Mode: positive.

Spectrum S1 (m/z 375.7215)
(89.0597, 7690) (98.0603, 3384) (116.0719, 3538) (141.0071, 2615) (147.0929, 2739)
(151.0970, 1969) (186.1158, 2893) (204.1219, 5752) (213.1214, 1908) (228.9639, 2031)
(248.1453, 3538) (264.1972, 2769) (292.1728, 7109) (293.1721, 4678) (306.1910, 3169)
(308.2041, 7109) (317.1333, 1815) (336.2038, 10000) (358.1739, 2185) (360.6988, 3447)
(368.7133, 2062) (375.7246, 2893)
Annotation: By mass alone: 116.0719 C5H10NO2+, 89.0597 C4H9O2+. Often a marker: 89.0597 (polyethylene glycol unit); isomers are possible. Formula: undetermined. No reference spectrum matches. It comes off at 3.1 min.

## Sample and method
Species: Homo sapiens
MS platform: maXis
Preparation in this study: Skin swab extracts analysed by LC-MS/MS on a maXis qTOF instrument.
Run details: material: skin swab extract
Dataset: skin swabs
Tags: skin swabs, lesions
MassIVE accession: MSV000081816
